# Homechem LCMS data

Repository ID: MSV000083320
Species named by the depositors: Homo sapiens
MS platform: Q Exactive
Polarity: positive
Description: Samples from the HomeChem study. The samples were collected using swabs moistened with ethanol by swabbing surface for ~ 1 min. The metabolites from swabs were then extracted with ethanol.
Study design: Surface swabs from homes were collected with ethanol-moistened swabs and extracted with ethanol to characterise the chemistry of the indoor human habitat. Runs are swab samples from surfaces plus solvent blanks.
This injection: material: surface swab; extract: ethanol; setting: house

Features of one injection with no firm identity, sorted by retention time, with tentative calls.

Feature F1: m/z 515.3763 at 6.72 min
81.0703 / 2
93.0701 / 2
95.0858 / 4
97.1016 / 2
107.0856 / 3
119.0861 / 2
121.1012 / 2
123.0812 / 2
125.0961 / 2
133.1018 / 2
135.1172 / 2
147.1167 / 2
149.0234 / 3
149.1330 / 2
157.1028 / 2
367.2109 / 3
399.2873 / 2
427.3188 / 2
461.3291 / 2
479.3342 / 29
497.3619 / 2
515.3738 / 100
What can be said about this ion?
Ion formula probably C32H51O5+. This scan alone may not settle the call.

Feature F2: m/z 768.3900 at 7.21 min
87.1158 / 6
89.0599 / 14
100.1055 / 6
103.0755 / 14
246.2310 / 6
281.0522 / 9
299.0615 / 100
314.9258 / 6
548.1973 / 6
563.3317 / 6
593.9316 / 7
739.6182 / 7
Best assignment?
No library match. Formula: undetermined. Low-mass fragments fit 103.0755 C5H11O2+, 89.0599 C4H9O2+.

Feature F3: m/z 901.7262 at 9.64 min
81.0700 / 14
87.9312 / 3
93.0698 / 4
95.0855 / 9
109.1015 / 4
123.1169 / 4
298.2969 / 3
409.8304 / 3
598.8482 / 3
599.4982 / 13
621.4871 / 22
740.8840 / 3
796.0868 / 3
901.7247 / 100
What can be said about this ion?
Ion formula probably C57H98NaO6+.
Peak assignments: m/z 901.7247 C57H98NaO6+ precursor | m/z 599.4982 C37H68NaO4+ | m/z 123.1169 C9H15+ | m/z 109.1015 C8H13+ | m/z 95.0855 C7H11+ | m/z 93.0698 C7H9+ | m/z 81.0700 C6H9+
